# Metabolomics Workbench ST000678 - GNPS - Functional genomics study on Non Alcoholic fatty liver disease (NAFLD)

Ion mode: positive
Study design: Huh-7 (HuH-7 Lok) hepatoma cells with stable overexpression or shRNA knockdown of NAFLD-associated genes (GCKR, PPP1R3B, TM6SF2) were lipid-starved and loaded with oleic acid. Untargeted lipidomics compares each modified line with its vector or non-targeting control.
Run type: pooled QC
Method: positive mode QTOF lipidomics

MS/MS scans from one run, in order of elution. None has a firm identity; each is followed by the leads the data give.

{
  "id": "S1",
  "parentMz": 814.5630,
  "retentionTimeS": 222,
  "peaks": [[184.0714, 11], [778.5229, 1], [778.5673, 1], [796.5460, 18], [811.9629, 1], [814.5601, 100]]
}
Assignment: Neutral losses: H2O to 796.5460. A weak lead: PC 36:4;O2, C44H80NO10P, [M+H]+. A better scan would help confirm this.

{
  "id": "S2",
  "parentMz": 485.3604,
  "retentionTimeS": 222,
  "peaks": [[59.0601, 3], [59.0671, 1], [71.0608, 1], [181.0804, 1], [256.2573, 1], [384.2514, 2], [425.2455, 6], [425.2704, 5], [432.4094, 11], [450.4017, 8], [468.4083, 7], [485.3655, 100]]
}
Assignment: Fragments with one fitting formula: 71.0608 C3H7N2+, 59.0601 C2H7N2+.

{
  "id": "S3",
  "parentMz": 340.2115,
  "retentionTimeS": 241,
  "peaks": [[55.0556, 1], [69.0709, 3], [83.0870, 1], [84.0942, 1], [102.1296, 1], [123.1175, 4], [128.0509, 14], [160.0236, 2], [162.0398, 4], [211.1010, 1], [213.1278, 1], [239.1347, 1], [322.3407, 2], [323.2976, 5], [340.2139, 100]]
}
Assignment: Fragments with one fitting formula: 123.1175 C9H15+, 69.0709 C5H9+.

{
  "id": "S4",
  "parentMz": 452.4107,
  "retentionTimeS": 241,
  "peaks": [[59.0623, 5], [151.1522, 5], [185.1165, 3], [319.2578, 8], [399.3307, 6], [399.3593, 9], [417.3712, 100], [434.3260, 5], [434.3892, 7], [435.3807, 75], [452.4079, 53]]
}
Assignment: Neutral losses: NH3 to 435.3807, H2O + NH3 to 417.3712. Peaks explained: 435.3807 C28H51O3+, 417.3712 C28H49O2+, 399.3593 C28H47O+. Likely formula C28H50O3 ([M+NH4]+, ion C28H54NO3+).
Ranked candidates for C28H50O3 [M+NH4]+: 15-(5-nonylfuran-2-yl)pentadecanoic acid, CCCCCCCCCc1ccc(CCCCCCCCCCCCCCC(=O)O)o1 (0.40); other (0.60)

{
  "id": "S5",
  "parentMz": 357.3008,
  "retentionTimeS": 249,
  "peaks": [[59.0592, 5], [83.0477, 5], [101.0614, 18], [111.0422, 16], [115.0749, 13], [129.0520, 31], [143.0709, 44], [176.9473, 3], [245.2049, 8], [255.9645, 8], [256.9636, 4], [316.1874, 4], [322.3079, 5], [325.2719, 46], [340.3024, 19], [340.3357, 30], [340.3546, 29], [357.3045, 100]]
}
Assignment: Neutral losses: CH4O to 325.2719. Fragments with one fitting formula: 143.0709 C7H11O3+, 59.0592 C2H7N2+.

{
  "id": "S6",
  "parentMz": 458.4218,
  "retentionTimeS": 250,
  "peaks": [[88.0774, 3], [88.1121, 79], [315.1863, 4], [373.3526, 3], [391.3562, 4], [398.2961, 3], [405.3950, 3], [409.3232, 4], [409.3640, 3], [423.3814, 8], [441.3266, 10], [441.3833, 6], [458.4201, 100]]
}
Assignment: Neutral losses: H2O + NH3 to 423.3814. Fragments with one fitting formula: 88.1121 C5H14N+. Ranked ion formulas (unconfirmed): C27H56NO4+ (score 0.64, explains 55%).

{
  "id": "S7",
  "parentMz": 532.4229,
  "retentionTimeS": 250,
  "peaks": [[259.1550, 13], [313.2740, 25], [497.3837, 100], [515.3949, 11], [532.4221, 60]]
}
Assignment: Neutral losses: NH3 to 515.3949, H2O + NH3 to 497.3837. Ranked ion formulas (unconfirmed): C29H58NO7+ (score 0.85, explains 83%). The first would be C29H54O7 as [M+NH4]+.

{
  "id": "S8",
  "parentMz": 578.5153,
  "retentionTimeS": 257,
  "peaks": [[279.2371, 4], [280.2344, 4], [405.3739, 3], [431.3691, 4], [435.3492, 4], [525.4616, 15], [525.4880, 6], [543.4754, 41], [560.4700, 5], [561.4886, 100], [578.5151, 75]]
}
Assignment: Neutral losses: NH3 to 561.4886, H2O + NH3 to 543.4754. Likely formula C36H64O4 ([M+NH4]+, ion C36H68NO4+). Class: Fatty Acyls.
Ranked candidates for C36H64O4 [M+NH4]+: CCCCCCC1C=CC(CCCCCCCC(=O)O)C(C=CCCCCCCCC(=O)O)C1CCCCCC (0.30); CCCCCC=CCC1C(CCCCCC)C=CC(CCCCCCCC(=O)O)C1CCCCCCCC(=O)O (0.13); CCCCCC1C=CC(CCCCCCCCC(=O)O)C(C=CCCCCCCCCC(=O)O)C1CCCCC (0.09); other (0.48)

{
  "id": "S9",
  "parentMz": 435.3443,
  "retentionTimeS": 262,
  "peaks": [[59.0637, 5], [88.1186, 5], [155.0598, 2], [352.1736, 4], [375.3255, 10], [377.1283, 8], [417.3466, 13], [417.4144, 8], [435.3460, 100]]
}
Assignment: Tentative composition C25H48NaO4+. Another ion of the same compound would help confirm this.

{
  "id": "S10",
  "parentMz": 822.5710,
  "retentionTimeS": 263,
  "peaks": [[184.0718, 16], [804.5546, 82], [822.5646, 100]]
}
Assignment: Neutral losses: H2O to 804.5546. Main product ions: 804.5546 C46H79NO8P+, 184.0718 C5H15NO4P+. Probably PC 38:6;O, C46H80NO9P, as [M+H]+.

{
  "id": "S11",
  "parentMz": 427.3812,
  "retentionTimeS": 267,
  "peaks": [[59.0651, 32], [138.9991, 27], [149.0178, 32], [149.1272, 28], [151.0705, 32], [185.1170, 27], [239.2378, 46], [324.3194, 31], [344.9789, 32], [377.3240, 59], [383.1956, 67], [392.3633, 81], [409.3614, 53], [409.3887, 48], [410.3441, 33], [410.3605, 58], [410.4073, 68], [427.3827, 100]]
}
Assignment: Fragments with one fitting formula: 149.1272 C6H17N2O2+.

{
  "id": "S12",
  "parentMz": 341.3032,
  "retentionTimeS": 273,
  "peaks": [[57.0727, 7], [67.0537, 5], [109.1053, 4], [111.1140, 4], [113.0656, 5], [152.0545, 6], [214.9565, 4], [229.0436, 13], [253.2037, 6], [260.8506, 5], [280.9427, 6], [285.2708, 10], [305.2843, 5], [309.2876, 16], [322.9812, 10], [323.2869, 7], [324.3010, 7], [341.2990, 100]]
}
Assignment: Fragments with one fitting formula: 67.0537 C5H7+.

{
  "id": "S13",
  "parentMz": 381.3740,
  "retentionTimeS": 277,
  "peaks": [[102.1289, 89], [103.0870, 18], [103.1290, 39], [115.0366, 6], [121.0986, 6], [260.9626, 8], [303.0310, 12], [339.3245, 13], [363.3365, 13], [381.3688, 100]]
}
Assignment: Neutral losses: C3H6 to 339.3245. Fragments with one fitting formula: 103.0870 C4H11N2O+.

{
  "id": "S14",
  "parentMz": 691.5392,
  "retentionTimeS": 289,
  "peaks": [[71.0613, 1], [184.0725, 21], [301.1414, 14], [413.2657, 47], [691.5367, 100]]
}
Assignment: Ranked ion formulas (unconfirmed): C37H76N2O7P+ (score 0.63, explains 100%). The first would be C37H75N2O7P as [M+H]+.

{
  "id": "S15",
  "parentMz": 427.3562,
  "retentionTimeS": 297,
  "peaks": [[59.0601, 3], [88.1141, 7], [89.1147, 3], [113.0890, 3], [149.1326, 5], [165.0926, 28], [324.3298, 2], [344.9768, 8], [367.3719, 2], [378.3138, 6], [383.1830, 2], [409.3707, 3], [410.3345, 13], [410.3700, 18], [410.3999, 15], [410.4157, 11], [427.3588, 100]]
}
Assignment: Tentative composition C29H47O2+. Another ion of the same compound would help confirm this.

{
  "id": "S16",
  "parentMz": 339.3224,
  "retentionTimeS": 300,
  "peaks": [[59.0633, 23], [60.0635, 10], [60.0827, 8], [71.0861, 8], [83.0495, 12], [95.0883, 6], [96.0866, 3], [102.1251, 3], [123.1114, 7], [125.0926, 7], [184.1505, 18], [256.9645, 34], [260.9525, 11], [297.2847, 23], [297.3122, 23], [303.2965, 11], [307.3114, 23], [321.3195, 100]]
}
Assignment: Fragments with one fitting formula: 83.0495 C5H7O+, 71.0861 C5H11+.

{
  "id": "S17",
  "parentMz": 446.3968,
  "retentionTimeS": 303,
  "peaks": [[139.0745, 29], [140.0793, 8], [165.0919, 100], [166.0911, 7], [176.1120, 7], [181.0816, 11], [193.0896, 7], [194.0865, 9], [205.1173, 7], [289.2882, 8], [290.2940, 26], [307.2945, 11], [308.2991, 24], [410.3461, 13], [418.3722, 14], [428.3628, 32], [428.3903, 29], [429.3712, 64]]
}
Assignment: Fragments with one fitting formula: 165.0919 C10H13O2+.

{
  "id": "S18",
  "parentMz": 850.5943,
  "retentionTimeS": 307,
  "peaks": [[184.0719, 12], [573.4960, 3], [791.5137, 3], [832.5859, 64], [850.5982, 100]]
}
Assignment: Probably PC 40:6;O, C48H84NO9P, as [M+H]+.

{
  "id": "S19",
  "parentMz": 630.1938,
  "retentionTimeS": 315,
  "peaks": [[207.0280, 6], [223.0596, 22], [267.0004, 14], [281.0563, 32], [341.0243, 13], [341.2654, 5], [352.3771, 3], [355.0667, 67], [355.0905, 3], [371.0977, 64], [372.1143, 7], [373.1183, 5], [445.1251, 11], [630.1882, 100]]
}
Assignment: Reads as siloxane background ion.

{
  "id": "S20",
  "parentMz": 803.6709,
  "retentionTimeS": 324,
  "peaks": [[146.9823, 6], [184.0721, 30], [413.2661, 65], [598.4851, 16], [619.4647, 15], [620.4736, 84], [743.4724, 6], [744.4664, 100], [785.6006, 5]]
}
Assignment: Tentative composition C45H92N2O7P+.

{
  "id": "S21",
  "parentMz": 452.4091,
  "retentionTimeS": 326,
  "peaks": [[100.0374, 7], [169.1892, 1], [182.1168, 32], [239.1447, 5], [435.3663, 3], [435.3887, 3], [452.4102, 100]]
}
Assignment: Ranked ion formulas (unconfirmed): C28H54NO3+ (score 0.32, explains 37%).

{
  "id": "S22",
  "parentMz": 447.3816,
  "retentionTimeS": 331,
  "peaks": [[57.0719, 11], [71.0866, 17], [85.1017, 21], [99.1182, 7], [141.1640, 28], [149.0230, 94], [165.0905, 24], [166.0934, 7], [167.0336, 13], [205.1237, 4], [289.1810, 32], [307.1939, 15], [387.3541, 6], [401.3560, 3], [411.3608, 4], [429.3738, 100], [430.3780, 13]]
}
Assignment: [M+H]+ of C29H50O3; a weak lead is Tocopherylquinone, CC1=C(C)C(=O)C(CCC(C)(O)CCCC(C)CCCC(C)CCCC(C)C)=C(C)C1=O or something close to it.

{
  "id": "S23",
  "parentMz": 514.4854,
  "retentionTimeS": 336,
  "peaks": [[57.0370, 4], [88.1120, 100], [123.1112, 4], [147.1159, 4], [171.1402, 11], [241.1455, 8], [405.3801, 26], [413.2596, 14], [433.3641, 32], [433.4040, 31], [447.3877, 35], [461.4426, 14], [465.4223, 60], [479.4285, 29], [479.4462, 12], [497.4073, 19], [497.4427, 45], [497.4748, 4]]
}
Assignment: Neutral losses: H2O + NH3 to 479.4462. Fragments with one fitting formula: 88.1120 C5H14N+.

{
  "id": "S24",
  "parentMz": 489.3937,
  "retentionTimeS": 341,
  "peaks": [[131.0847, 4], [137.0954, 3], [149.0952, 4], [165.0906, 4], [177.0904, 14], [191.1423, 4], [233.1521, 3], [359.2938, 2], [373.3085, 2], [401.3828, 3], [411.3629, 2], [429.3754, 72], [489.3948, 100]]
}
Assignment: Composition C31H53O4+; not identified further.

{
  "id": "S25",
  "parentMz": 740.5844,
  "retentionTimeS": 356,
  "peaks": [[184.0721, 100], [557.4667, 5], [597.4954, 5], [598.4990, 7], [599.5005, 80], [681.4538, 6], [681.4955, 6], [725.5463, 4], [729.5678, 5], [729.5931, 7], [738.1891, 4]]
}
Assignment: Ranked ion formulas (unconfirmed): C46H78NO6+ (score 0.24, explains 72%).
